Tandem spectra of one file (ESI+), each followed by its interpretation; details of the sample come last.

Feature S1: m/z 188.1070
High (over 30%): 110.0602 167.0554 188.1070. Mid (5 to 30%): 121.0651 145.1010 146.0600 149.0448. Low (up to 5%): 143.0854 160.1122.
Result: Tentative composition C12H14NO+. The call may need more than this one scan. Retention 7.4 min.
Candidates for C12H13NO [M+H]+, with the chance of each: 4-(2-pyrrol-1-ylethyl)phenol, Oc1ccc(CCn2cccc2)cc1 (0.40) | something else (0.60)
Peak formulas, by exact mass: 110.0602: C6H8NO+ (C6H6 lost) | 121.0651: C8H9O+ (C4H5N lost) | 143.0854: C11H11+ (CH3NO lost) | 145.1010: C11H13+ (HNCO lost) | 146.0600: C9H8NO+ (C3H6 lost) | 160.1122: C11H14N+ (CO lost) | 188.1070: C12H14NO+ (precursor)

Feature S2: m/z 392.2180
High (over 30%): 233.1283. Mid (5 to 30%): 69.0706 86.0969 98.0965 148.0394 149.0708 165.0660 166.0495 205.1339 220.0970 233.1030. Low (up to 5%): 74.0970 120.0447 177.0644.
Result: Tentative composition C20H30N3O5+. Likely class: Carboxylic acids and derivatives. Retention 7.4 min.
Peak formulas, by exact mass: 69.0706: C5H9+ | 74.0970: C4H12N+ | 86.0969: C5H12N+ | 98.0965: C6H12N+ | 120.0447: C7H6NO+ | 148.0394: C8H6NO2+ | 149.0708: C8H9N2O+ | 165.0660: C8H9N2O2+ | 166.0495: C8H8NO3+ | 205.1339: C12H17N2O+ (C8H13NO4 lost) | 220.0970: C12H14NO3+ (C8H16N2O2 lost) | 233.1283: C13H17N2O2+ (C7H13NO3 lost)

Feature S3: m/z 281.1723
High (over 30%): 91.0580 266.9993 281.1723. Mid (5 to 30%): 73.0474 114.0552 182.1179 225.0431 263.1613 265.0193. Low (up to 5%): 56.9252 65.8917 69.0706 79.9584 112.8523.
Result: Likely siloxane background ion. Retention 7.5 min.

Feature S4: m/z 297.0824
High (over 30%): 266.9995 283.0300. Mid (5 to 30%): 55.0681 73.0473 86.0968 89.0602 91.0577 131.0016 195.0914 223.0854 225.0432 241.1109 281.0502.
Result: Likely iron adduct ion: FeC10H25O4S+. Retention 7.5 min.

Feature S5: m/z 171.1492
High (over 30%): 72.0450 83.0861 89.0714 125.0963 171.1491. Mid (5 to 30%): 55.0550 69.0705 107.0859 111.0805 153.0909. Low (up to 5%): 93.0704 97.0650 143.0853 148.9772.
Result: Ion C9H19N2O+, likely [M+H]+ of C9H18N2O; structure open. Retention 7.5 min.
Candidates for C9H18N2O [M+H]+, with the chance of each: 3-Cyclohexyl-1,1-dimethylurea, CN(C)C(=O)NC1CCCCC1 (0.24) | something else (0.76)
Peak formulas, by exact mass: 55.0550: C4H7+ (C5H12N2O lost) | 69.0705: C5H9+ (C4H10N2O lost) | 72.0450: C3H6NO+ (C6H13N lost) | 83.0861: C6H11+ (C3H8N2O lost) | 89.0714: C3H9N2O+ (C6H10 lost) | 107.0859: C8H11+ (CH8N2O lost) | 111.0805: C7H11O+ (C2H8N2 lost) | 125.0963: C8H13O+ (CH6N2 lost) | 171.1491: C9H19N2O+ (precursor)

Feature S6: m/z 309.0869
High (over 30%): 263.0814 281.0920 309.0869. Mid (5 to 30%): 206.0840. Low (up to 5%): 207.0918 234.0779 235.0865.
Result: [M+H]+ of C17H12N2O4, probably Flazin, O=C(O)c1cc2c([nH]c3ccccc32)c(-c2ccc(CO)o2)n1. Retention 7.6 min.
Candidates for C17H12N2O4 [M+H]+, with the chance of each: Flazin, O=C(O)c1cc2c([nH]c3ccccc32)c(-c2ccc(CO)o2)n1 (0.76) | something else (0.24)
Peak formulas, by exact mass: 263.0814: C16H11N2O2+ (CH2O2 lost) | 281.0920: C16H13N2O3+ (CO lost) | 309.0869: C17H13N2O4+ (precursor)

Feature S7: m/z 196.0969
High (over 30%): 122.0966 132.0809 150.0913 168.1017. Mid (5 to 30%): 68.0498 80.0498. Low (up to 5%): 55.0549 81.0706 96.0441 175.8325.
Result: [M+H]+ of C10H13NO3; best candidate, uncertain: 2-(2-formylpyrrol-1-yl)-3-methylbutanoic acid, CC(C)C(C(=O)O)n1cccc1C=O. Retention 7.6 min.
Candidates for C10H13NO3 [M+H]+, with the chance of each: 2-(2-formylpyrrol-1-yl)-3-methylbutanoic acid, CC(C)C(C(=O)O)n1cccc1C=O (0.56) | 5-formyl-4-(2-methylpropyl)-1H-pyrrole-3-carboxylic acid, CC(C)Cc1c(C(=O)O)c[nH]c1C=O (0.04) | 3-tert-butyl-4-formyl-1H-pyrrole-2-carboxylic acid, CC(C)(C)c1c(C=O)c[nH]c1C(=O)O (0.03) | something else (0.37)
Peak formulas, by exact mass: 68.0498: C4H6N+ (C6H8O3 lost) | 80.0498: C5H6N+ (C5H8O3 lost) | 122.0966: C8H12N+ (C2H2O3 lost) | 132.0809: C9H10N+ (CH2O2 + H2O lost) | 150.0913: C9H12NO+ (CH2O2 lost) | 168.1017: C9H14NO2+ (CO lost)

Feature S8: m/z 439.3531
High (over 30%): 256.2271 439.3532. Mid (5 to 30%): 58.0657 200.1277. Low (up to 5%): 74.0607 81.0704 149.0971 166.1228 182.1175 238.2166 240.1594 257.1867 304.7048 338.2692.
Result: [M+H]+ of C25H46N2O4; best candidate, uncertain: CC1(C)CC2(CC(C)(C)N1)OC1(CCCCCCCCCCC1)N(CC(O)CO)C2=O. Likely class: Azaspirodecane derivatives. Retention 7.6 min.
Candidates for C25H46N2O4 [M+H]+, with the chance of each: CC1(C)CC2(CC(C)(C)N1)OC1(CCCCCCCCCCC1)N(CC(O)CO)C2=O (0.62) | something else (0.38)
Peak formulas, by exact mass: 58.0657: C3H8N+ | 74.0607: C3H8NO+ | 81.0704: C6H9+ | 149.0971: C10H13O+ | 166.1228: C10H16NO+ | 182.1175: C10H16NO2+ | 200.1277: C10H18NO3+ | 238.2166: C15H28NO+ | 240.1594: C13H22NO3+ (C12H25NO lost) | 256.2271: C15H30NO2+ (C10H17NO2 lost) | 257.1867: C13H25N2O3+ (C12H22O lost) | 338.2692: C20H36NO3+ (C5H11NO lost) | 439.3532: C25H47N2O4+ (precursor)

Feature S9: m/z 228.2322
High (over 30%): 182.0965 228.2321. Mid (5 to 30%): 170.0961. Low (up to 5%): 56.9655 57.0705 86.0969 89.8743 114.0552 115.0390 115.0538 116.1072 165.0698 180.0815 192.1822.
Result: Tentative composition C14H30NO+. The call may need more than this one scan. Retention 7.6 min.

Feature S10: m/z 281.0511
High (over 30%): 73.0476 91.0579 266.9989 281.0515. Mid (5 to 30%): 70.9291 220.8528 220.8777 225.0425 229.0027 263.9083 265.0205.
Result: Likely siloxane background ion. Retention 7.6 min.

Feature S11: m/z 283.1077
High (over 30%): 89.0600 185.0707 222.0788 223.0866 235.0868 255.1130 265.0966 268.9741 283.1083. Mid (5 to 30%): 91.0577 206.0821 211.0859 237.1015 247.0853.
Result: Ion C16H15N2O3+, likely [M+H]+ of C16H14N2O3; structure open. Retention 7.7 min.
Candidates, with the chance of each: O=C(CO)CCC(=O)c1nccc2c1[nH]c1ccccc12 as [M+H]+ (in silico) (0.13) | 3,4,5-trihydroxy-1-(9H-pyrido[3,4-b]indol-1-yl)pentan-1-one, O=C(CC(O)C(O)CO)c1nccc2c1[nH]c1ccccc12 as [M+H-H2O]+ (0.07) | OCC(O)C1C=C(O)c2nccc3c4ccccc4n1c23 as [M+H]+ (in silico) (0.03) | something else (0.77)
Peak formulas, by exact mass: 185.0707: C11H9N2O+ (C5H6O2 lost) | 206.0821: C11H12NO3+ (C5H3N lost) | 211.0859: C13H11N2O+ (C3H4O2 lost) | 222.0788: C14H10N2O+• | 223.0866: C14H11N2O+ (C2H4O2 lost) | 235.0868: C15H11N2O+ (CH4O2 lost) | 255.1130: C15H15N2O2+ (CO lost) | 265.0966: C16H13N2O2+ (H2O lost) | 283.1083: C16H15N2O3+ (precursor)

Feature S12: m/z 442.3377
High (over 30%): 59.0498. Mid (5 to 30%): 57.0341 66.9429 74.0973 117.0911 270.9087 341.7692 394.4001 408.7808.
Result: [M+NH4]+ of C21H44O8; best candidate, uncertain: PPG (7), CC(O)COC(C)COC(C)COC(C)COC(C)COC(C)COC(C)CO. Retention 7.7 min.
Candidates for C21H44O8 [M+NH4]+, with the chance of each: PPG (7), CC(O)COC(C)COC(C)COC(C)COC(C)COC(C)COC(C)CO (0.62) | something else (0.38)
Peak formulas, by exact mass: 57.0341: C3H5O+ | 59.0498: C3H7O+ | 117.0911: C6H13O2+

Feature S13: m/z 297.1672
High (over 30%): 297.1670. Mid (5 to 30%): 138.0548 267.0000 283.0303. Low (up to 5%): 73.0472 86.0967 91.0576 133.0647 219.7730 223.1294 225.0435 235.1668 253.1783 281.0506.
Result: Neutral losses: CO2 to 253.1783. Low-mass fragments fit 86.0967 C5H12N+. No formula scored well. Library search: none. Retention 7.9 min.

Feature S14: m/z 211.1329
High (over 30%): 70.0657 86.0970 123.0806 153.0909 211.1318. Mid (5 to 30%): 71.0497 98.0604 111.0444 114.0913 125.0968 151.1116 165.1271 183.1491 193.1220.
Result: Neutral losses: C2H4O2 to 151.1116. Low-mass fragments fit 151.1116 C10H15O+, 123.0806 C8H11O+, 111.0444 C6H7O2+, 86.0970 C5H12N+, 71.0497 C4H7O+. No formula scored well. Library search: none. Retention 7.9 min.

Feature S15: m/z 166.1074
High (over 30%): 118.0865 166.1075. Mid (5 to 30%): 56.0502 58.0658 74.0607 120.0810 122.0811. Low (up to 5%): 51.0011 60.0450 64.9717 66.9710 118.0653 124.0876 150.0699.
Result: [M+H]+ of C6H15NO4; best candidate, uncertain: 2-hydroxy-N,N-bis(2-hydroxyethyl)ethanamine oxide, [O-][N+](CCO)(CCO)CCO. Likely class: Organonitrogen compounds. Retention 7.9 min.
Candidates for C6H15NO4 [M+H]+, with the chance of each: 2-hydroxy-N,N-bis(2-hydroxyethyl)ethanamine oxide, [O-][N+](CCO)(CCO)CCO (0.63) | something else (0.37)
Peak formulas, by exact mass: 56.0502: C3H6N+ (C3H10O4 lost) | 58.0658: C3H8N+ (C3H8O4 lost) | 74.0607: C3H8NO+ (C3H8O3 lost) | 118.0865: C5H12NO2+ (CH4O2 lost) | 122.0811: C4H12NO3+ (C2H4O lost) | 166.1075: C6H16NO4+ (precursor)

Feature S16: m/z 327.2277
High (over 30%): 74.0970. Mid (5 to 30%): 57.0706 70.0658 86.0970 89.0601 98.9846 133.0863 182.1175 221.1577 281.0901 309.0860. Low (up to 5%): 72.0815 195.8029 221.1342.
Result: Tentative composition C17H31N2O4+. Retention 8.0 min.
Peak formulas, by exact mass: 57.0706: C4H9+ | 70.0658: C4H8N+ | 72.0815: C4H10N+ | 74.0970: C4H12N+ | 86.0970: C5H12N+ | 182.1175: C10H16NO2+ (C7H15NO2 lost)

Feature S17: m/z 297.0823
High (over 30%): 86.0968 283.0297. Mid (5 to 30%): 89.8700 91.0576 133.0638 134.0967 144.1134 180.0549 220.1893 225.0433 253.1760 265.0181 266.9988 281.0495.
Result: Low-mass fragments fit 86.0968 C5H12N+. No formula scored well. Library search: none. Retention 8.0 min.

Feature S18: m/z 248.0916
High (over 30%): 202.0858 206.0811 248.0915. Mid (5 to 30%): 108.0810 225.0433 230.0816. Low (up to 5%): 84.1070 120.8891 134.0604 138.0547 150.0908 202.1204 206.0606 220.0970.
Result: Tentative composition C13H14NO4+. Retention 8.0 min.
Peak formulas, by exact mass: 108.0810: C7H10N+ (C6H4O4 lost) | 134.0604: C8H8NO+ (C5H6O3 lost) | 138.0547: C7H8NO2+ (C6H6O2 lost) | 150.0908: C9H12NO+ (C4H2O3 lost) | 202.0858: C12H12NO2+ (CH2O2 lost) | 206.0811: C11H12NO3+ (C2H2O lost) | 220.0970: C12H14NO3+ (CO lost) | 230.0816: C13H12NO3+ (H2O lost) | 248.0915: C13H14NO4+ (precursor)

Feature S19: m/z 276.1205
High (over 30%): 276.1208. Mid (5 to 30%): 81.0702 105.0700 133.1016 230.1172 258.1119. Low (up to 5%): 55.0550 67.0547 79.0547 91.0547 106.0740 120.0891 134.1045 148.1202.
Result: Composition C13H19NNaO4+; not identified further. This ion alone may not settle the call. Retention 8.1 min.

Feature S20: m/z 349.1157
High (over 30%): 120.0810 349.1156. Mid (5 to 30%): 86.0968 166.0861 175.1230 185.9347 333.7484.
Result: Tentative composition C18H18N2NaO4+. This ion alone may not settle the call. Retention 8.1 min.
Peak formulas, by exact mass: 86.0968: C5H12N+ | 120.0810: C8H10N+ | 166.0861: C9H12NO2+ (C9H6NNaO2 lost) | 175.1230: C11H15N2+ (C7H3NaO4 lost) | 349.1156: C18H18N2NaO4+ (precursor)

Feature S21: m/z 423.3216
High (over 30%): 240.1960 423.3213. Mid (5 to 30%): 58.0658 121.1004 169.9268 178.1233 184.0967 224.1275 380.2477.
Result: Ion C24H43N2O4+, likely [M+H]+ of C24H42N2O4; structure open. Retention 8.2 min.
Candidates for C24H42N2O4 [M+H]+, with the chance of each: CC1(C)CC2(CC(C)(C)N1)OC1(CCCCCCCCCCC1)N(CC(=O)O)C2=O (in silico) (0.15) | something else (0.85)
Peak formulas, by exact mass: 58.0658: C3H8N+ | 121.1004: C9H13+ | 178.1233: C11H16NO+ | 184.0967: C9H14NO3+ | 224.1275: C12H18NO3+ (C12H25NO lost) | 240.1960: C14H26NO2+ (C10H17NO2 lost) | 423.3213: C24H43N2O4+ (precursor)

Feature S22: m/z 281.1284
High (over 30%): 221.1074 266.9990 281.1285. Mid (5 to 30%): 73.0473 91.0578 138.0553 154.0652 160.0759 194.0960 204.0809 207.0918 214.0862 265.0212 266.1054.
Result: Ion C17H17N2O2+, likely [M+H]+ of C17H16N2O2; structure open. Retention 8.2 min.
Peak formulas, by exact mass: 138.0553: C7H8NO2+ (C10H9N lost) | 154.0652: C11H8N+ (C6H9NO2 lost) | 160.0759: C10H10NO+ (C7H7NO lost) | 194.0960: C14H12N+ (C3H5NO2 lost) | 204.0809: C15H10N+ (C2H7NO2 lost) | 207.0918: C14H11N2+ (C3H6O2 lost) | 214.0862: C13H12NO2+ (C4H5N lost) | 221.1074: C15H13N2+ (C2H4O2 lost) | 281.1285: C17H17N2O2+ (precursor)

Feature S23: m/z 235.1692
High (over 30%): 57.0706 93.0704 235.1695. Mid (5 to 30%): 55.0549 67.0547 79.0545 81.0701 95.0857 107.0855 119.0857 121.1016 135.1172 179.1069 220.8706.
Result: Ion C15H23O2+, likely [M+H]+ of C15H22O2; structure open. Retention 8.2 min.
Candidates for C15H22O2 [M+H]+, with the chance of each: 3,5-Ditert-butyl-4-hydroxybenzaldehyde, CC(C)(C)c1cc(C=O)cc(C(C)(C)C)c1O (0.12) | 3,5-Di-tert-butylsalicylaldehyde, CC(C)(C)c1cc(C=O)c(O)c(C(C)(C)C)c1 (0.04) | something else (0.84)
Peak formulas, by exact mass: 55.0549: C4H7+ (C11H16O2 lost) | 57.0706: C4H9+ (C11H14O2 lost) | 67.0547: C5H7+ (C10H16O2 lost) | 79.0545: C6H7+ (C9H16O2 lost) | 81.0701: C6H9+ (C9H14O2 lost) | 93.0704: C7H9+ (C8H14O2 lost) | 95.0857: C7H11+ (C8H12O2 lost) | 107.0855: C8H11+ (C7H12O2 lost) | 119.0857: C9H11+ (C6H12O2 lost) | 121.1016: C9H13+ (C6H10O2 lost) | 135.1172: C10H15+ (C5H8O2 lost) | 179.1069: C11H15O2+ (C4H8 lost) | 235.1695: C15H23O2+ (precursor)

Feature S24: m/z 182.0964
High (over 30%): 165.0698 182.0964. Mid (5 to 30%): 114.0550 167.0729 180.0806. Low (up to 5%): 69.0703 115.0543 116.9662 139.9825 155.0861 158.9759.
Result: Composition C13H12N+; not identified further. Retention 8.3 min.

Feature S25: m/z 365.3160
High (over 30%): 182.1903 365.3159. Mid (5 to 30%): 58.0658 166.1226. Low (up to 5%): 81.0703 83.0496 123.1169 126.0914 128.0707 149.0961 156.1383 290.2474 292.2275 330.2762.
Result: Ion C22H41N2O2+, likely [M+H]+ of C22H40N2O2; structure open. Retention 8.3 min.
Candidates for C22H40N2O2 [M+H]+, with the chance of each: CCCCCCN1C(=O)C2(CC(C)(C)NC(C)(C)C2)OC12CCCCC2 (0.25) | CC1(C)CC2(CC(C)(C)N1)OC1(CCCCCCCCCCC1)NC2=O (0.23) | CCCCCCCCC1CC2(C1)NC(=O)C1(CC(C)(C)NC(C)(C)C1)O2 (0.06) | CC1(C)NCCC2(OC3(CCCCCCCCCCC3)NC2=O)C1(C)C (0.05) | something else (0.41)
Peak formulas, by exact mass: 58.0658: C3H8N+ | 83.0496: C5H7O+ | 128.0707: C6H10NO2+ | 156.1383: C9H18NO+ | 166.1226: C10H16NO+ (C12H25NO lost) | 182.1903: C12H24N+ (C10H17NO2 lost) | 365.3159: C22H41N2O2+ (precursor)

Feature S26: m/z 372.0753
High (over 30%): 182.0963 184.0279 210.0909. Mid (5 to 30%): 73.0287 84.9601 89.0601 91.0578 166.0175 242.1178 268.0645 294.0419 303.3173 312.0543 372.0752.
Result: Neutral losses: C2H4O2 to 312.0543. Low-mass fragments fit 89.0601 C4H9O2+, 73.0287 C3H5O2+. No formula scored well. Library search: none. Retention 8.3 min.

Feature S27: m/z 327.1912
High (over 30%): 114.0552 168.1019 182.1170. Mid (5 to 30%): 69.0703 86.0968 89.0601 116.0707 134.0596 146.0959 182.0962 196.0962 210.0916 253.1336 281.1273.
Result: Tentative composition C16H27N2O5+. Retention 8.5 min.
Peak formulas, by exact mass: 69.0703: C5H9+ | 86.0968: C5H12N+ | 89.0601: C4H9O2+ | 114.0552: C5H8NO2+ | 116.0707: C5H10NO2+ | 134.0596: C8H8NO+ (C8H19NO4 lost) | 146.0959: C10H12N+ (C6H15NO5 lost) | 168.1019: C9H14NO2+ (C7H13NO3 lost) | 182.0962: C13H12N+ (C3H15NO5 lost) | 182.1170: C10H16NO2+ (C6H11NO3 lost) | 196.0962: C10H14NO3+ (C6H13NO2 lost) | 210.0916: C14H12NO+ (C2H15NO4 lost)

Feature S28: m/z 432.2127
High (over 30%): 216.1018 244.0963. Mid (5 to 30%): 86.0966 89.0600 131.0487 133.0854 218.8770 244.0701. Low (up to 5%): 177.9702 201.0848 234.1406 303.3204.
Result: Tentative composition C22H30N3O6+. Retention 8.5 min.
Peak formulas, by exact mass: 86.0966: C5H12N+ | 131.0487: C9H7O+ | 216.1018: C13H14NO2+ | 244.0963: C14H14NO3+ (C8H16N2O3 lost)

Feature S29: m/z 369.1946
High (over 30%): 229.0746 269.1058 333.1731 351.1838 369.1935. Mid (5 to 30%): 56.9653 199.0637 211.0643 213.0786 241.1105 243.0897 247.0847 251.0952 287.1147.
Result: Neutral losses: H2O to 351.1838, 2 H2O to 333.1731. No formula scored well. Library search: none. Retention 8.5 min.

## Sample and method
Species: Botrytis cinerea
Instrument: Q Exactive HF
Treatment: monoculture
Method: native metabolomics, Q Exactive HF
Project: 20220712- Native metabolomics
Tags: Interaction, soil, antagonism
